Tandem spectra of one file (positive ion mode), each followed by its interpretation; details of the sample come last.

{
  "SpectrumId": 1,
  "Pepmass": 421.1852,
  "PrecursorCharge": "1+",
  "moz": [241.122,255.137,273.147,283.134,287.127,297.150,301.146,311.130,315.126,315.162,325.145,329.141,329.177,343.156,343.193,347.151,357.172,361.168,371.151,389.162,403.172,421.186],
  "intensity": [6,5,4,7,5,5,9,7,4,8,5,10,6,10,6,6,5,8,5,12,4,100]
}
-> Composition C22H29O8+; not identified further. This scan alone may not settle the call. Retention 460 s.

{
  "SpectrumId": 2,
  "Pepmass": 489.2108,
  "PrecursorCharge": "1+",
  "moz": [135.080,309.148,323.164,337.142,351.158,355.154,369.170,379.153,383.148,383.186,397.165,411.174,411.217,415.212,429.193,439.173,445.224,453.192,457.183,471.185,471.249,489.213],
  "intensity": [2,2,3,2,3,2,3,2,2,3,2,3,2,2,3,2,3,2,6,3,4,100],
  "label": ["C9H11O+","C20H21O3+","C21H23O3+","C21H21O4+","C22H23O4+","","","C23H23O5+","C22H23O6+","","","","","","","C25H27O7+ (CH6O2 lost)","","","C25H29O8+ (CH4O lost)","","","C26H33O9+ (precursor)"]
}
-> Tentative composition C26H33O9+. (p = 0.61). Retention 461 s.

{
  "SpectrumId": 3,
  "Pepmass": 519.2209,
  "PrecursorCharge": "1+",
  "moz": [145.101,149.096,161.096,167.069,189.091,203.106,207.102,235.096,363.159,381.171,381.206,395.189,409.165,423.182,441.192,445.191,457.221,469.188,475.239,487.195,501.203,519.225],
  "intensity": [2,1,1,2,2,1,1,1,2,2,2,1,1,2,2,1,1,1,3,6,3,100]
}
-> Low-mass fragments fit 149.096 C10H13O+, 145.101 C11H13+. Retention 464 s.

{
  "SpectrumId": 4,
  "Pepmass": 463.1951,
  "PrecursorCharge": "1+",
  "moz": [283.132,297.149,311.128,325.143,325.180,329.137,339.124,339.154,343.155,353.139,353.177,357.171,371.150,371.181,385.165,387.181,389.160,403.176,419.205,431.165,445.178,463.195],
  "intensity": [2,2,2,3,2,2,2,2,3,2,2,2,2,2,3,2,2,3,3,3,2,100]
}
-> Composition C24H31O9+; not identified further. This scan alone may not settle the call. Retention 466 s.

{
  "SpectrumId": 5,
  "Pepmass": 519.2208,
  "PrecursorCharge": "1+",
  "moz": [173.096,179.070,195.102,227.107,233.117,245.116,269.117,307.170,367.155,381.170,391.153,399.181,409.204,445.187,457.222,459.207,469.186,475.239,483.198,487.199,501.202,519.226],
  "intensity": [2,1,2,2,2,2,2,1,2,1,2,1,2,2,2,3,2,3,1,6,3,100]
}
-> Neutral losses: 2 H2O to 483.198. Retention 467 s.

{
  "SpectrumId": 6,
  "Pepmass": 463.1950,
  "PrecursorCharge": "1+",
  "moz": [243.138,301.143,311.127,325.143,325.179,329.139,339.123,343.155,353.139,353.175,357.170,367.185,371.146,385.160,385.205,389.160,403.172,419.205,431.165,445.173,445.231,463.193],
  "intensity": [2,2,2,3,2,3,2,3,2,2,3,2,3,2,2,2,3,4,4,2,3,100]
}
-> Tentative composition C24H31O9+. Retention 470 s.

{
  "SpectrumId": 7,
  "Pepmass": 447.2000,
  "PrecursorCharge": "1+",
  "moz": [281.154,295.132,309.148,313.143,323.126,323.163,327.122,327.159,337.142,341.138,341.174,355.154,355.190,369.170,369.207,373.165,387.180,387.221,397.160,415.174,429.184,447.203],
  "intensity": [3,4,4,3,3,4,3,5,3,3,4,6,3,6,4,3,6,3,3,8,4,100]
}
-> Unassigned. Retention 472 s.

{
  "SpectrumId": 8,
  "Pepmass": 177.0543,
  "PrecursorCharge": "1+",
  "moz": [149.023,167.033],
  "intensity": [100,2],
  "label": ["C8H5O3+ (C2H4 lost)",""]
}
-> Tentatively Monoethyl phthalate, CCOC(=O)c1ccccc1C(=O)O (C10H10O4, [M+H-H2O]+). (p = 0.57). Retention 473 s.
Structure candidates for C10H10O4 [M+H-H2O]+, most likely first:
Monoethyl phthalate, CCOC(=O)c1ccccc1C(=O)O 0.57
none of these 0.43

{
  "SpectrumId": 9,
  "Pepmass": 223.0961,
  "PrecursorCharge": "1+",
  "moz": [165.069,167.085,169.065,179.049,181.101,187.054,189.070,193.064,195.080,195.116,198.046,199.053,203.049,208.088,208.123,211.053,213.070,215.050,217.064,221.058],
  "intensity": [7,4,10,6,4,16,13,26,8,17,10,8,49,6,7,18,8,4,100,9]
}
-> Composition C12H15O4+; not identified further. This scan alone may not settle the call. Retention 475 s.

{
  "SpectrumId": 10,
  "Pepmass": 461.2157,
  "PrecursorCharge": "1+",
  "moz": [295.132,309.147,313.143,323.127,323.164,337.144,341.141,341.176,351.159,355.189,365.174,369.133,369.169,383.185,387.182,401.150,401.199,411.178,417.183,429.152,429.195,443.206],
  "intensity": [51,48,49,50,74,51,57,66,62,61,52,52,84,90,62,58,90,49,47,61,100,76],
  "label": ["C19H19O3+","C20H21O3+","C19H21O4+","","C21H23O3+","","","","","C22H27O4+","C23H25O4+ (C2H8O4 lost)","","C22H25O5+ (C3H8O3 lost)","C23H27O5+ (C2H6O3 lost)","","","","C24H27O6+ (CH6O2 lost)","","","","C25H31O7+ (H2O lost)"]
}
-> Tentative composition C25H33O8+. (p = 0.58). Retention 478 s.

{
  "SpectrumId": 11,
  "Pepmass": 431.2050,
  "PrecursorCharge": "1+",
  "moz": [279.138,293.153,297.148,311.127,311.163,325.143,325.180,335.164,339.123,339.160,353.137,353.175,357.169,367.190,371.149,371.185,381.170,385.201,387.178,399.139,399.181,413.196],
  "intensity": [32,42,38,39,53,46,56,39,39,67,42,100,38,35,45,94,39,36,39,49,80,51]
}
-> No annotation. Retention 479 s.

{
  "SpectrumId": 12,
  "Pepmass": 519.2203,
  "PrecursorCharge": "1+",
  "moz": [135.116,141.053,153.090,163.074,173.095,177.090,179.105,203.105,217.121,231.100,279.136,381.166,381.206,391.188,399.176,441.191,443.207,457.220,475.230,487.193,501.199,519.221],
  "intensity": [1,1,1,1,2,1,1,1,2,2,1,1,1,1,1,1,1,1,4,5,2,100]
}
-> Neutral losses: CH4O to 487.193, CO2 to 475.230. Low-mass fragments fit 153.090 C9H13O2+. Retention 491 s.

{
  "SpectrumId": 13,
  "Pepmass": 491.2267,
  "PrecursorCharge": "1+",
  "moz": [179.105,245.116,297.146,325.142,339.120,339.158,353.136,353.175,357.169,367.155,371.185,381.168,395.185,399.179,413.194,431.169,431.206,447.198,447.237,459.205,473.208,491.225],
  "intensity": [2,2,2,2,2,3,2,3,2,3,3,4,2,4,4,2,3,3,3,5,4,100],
  "label": ["C11H15O2+","C15H17O3+","","C20H21O4+","","C21H23O4+","","","C21H25O5+","","C22H27O5+","C23H25O5+","","C23H27O6+ (C3H8O3 lost)","C24H29O6+ (C2H6O3 lost)","C23H27O8+ (C3H8O lost)","C24H31O7+ (C2H4O2 lost)","","C25H35O7+ (CO2 lost)","","","C26H35O9+ (precursor)"]
}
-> Tentative composition C26H35O9+. (p = 0.70). Retention 491 s.

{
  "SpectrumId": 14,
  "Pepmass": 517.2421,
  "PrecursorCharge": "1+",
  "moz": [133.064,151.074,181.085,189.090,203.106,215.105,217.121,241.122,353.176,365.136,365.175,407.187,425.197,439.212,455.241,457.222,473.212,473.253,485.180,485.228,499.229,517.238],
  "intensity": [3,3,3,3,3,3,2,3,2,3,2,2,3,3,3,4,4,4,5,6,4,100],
  "label": ["C9H9O+","C9H11O2+","C10H13O3+","C12H13O2+","C13H15O2+","C14H15O2+","C14H17O2+","C16H17O2+","","","","","","","C27H35O6+ (CH2O3 lost)","","","C27H37O7+ (CO2 lost)","","","","C28H37O9+ (precursor)"]
}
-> Tentative composition C28H37O9+. This scan alone may not settle the call. (p = 0.75). Retention 492 s.

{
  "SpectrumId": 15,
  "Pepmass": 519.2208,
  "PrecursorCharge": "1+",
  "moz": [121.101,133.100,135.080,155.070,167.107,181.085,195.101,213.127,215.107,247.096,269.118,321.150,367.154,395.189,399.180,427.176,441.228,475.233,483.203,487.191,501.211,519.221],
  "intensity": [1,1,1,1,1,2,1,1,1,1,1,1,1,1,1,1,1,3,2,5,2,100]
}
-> Low-mass fragments fit 155.070 C8H11O3+, 135.080 C9H11O+, 133.100 C10H13+, 121.101 C9H13+. Retention 493 s.

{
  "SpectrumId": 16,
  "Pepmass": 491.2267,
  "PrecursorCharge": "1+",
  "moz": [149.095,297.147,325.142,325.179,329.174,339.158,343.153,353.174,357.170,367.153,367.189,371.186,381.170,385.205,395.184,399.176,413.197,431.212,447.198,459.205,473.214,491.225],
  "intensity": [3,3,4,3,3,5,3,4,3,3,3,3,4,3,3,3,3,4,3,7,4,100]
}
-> Composition C26H35O9+; not identified further. Retention 494 s.

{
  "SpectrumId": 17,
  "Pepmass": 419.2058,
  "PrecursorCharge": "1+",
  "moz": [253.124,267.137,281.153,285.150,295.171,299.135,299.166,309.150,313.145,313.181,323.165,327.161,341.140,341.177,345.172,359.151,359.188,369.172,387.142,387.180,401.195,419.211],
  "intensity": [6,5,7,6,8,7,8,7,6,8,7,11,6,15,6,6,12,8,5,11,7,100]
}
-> Neutral losses: H2O to 401.195. Retention 496 s.

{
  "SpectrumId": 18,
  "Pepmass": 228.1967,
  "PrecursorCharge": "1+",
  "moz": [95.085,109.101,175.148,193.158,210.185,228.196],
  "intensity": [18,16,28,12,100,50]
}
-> Neutral losses: H2O to 210.185, H2O + NH3 to 193.158. Low-mass fragments fit 109.101 C8H13+, 95.085 C7H11+. Retention 500 s.

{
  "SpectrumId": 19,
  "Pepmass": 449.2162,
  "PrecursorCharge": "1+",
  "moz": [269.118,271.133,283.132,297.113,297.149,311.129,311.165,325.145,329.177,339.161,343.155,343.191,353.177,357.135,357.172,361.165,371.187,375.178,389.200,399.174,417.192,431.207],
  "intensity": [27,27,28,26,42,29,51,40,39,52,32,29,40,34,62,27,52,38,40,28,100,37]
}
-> Composition C24H33O8+; not identified further. This scan alone may not settle the call. Retention 501 s.

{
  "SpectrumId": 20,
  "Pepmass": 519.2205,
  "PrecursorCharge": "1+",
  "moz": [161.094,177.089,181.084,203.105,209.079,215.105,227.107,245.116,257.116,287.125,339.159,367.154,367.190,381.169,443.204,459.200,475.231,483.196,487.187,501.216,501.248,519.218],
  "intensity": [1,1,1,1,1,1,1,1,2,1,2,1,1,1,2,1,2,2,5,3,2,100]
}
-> Unknown. Retention 504 s.

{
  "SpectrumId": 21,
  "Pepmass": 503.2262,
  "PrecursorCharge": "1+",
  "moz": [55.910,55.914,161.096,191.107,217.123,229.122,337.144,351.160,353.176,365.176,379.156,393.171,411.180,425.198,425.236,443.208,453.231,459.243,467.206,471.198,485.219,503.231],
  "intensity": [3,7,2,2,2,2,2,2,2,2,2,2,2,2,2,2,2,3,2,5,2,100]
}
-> Neutral losses: CH4O to 471.198. Retention 504 s.

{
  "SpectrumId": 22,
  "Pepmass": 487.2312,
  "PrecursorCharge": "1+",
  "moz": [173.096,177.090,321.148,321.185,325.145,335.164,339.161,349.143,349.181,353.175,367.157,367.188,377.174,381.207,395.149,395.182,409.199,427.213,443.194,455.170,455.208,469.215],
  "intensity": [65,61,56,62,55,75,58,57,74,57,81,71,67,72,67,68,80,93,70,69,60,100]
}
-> Tentative composition C27H35O8+. Another ion of the same compound would help confirm this. Retention 506 s.

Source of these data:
Source given for the study: environmental samples
Mass spectrometer: Q Exactive
Study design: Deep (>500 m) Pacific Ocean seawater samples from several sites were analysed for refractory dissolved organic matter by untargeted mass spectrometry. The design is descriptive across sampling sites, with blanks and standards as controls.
Material: deep seawater dissolved organic matter
Setting: Eastern Tropical North Pacific, deep water (>500 m)
Title: Refractory Dissolved Organic Matter Project - Lab
Accession: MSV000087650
